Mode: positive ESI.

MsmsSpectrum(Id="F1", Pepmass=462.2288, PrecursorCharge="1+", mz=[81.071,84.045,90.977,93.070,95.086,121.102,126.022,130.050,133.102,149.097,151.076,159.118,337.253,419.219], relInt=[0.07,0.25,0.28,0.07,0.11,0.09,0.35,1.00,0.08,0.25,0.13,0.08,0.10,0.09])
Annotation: Small ions: 159.118 C12H15+, 149.097 C10H13O+, 133.102 C10H13+, 130.050 C5H8NO3+, 121.102 C9H13+, 95.086 C7H11+, 93.070 C7H9+, 84.045 C4H6NO+, 81.071 C6H9+. Often a marker: 84.045 (glutamate or glutamine fragment); isomers are possible. Elutes at 6.2 min.

MsmsSpectrum(Id="F2", Pepmass=358.2781, PrecursorCharge="1+", mz=[61.011,67.055,69.070,81.070,83.086,95.086,97.101,109.101,119.086,121.101,135.117,161.133,317.207,341.252], relInt=[0.24,0.18,0.30,0.36,0.33,0.44,0.32,0.32,0.20,0.24,0.21,0.20,0.35,1.00], assignment=["C2H5S+","C5H7+","C5H9+","C6H9+","C6H11+","C7H11+","C7H13+","C8H13+","C9H11+","C9H13+","C10H15+","C12H17+ loss of C8H23NO2S","","C20H37O2S+ loss of NH3"])
Annotation: Best ion formula, uncertain: C20H40NO2S+. Another ion of the same compound would help confirm this. (p = 0.68). Elutes at 6.2 min.

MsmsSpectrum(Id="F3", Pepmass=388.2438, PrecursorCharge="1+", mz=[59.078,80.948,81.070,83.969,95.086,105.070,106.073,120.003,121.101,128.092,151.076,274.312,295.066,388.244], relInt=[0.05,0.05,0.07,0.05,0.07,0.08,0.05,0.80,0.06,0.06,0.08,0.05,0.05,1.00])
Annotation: Small ions: 151.076 C9H11O2+, 121.101 C9H13+, 105.070 C8H9+, 95.086 C7H11+, 81.070 C6H9+. Elutes at 6.8 min.

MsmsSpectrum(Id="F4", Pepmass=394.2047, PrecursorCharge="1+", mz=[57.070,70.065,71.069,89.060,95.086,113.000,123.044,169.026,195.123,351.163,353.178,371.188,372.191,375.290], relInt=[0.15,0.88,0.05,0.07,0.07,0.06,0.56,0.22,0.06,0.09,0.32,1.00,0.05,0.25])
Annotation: Small ions: 123.044 C7H7O2+, 95.086 C7H11+, 89.060 C4H9O2+, 70.065 C4H8N+, 57.070 C4H9+. Often a marker: 70.065 (proline immonium); isomers are possible. Elutes at 7.2 min.

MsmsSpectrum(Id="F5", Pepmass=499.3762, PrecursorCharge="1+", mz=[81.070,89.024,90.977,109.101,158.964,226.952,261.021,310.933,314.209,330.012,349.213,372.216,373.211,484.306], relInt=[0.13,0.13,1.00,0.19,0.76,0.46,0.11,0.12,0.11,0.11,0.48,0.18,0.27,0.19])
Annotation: Small ions: 109.101 C8H13+, 89.024 C3H5O3+, 81.070 C6H9+. Elutes at 7.8 min.

MsmsSpectrum(Id="F6", Pepmass=394.3315, PrecursorCharge="1+", mz=[67.055,81.070,86.097,95.086,107.086,109.101,123.117,132.102,163.149,177.164], relInt=[0.05,0.08,1.00,0.14,0.05,0.07,0.04,0.74,0.07,0.06], assignment=["C5H7+","C6H9+","C5H12N+","C7H11+","C8H11+","C8H13+","C9H15+","C6H14NO2+","C12H19+","C13H21+"])
Annotation: A weak lead: FA 18:2 amide of leucine, C24H43NO3, [M+H]+. (p = 0.62). Elutes at 7.9 min.

MsmsSpectrum(Id="F7", Pepmass=586.4108, PrecursorCharge="1+", mz=[81.070,90.977,93.070,95.086,107.086,109.102,121.102,123.117,149.133,151.075,197.081,237.112,473.674,479.742], relInt=[0.08,0.06,0.04,0.18,0.15,0.07,0.06,0.09,0.05,0.05,1.00,0.05,0.05,0.05], assignment=["C6H9+","","C7H9+","C7H11+","C8H11+","C8H13+","C9H13+","C9H15+","C11H17+","C9H11O2+","C10H13O4+","C13H17O4+","",""])
Annotation: Best ion formula, uncertain: C35H56NO6+. (p = 0.55). Elutes at 8.6 min.
Ranked candidates for C35H52O6 [M+NH4]+: Camaric acid, CC=C(C)C(=O)OC1CC(C)(C)CC2C3=CCC4C56CCC(O)(OC5)C(C)(C)C6CCC4(C)C3(C)CCC12C(=O)O, p=0.13; Icterogenin, CC=C(C)C(=O)OC1CC(C)(C)CC2C3=CCC4C5(C)CCC(=O)C(C)(CO)C5CCC4(C)C3(C)CCC12C(=O)O, p=0.06; none of these, p=0.81
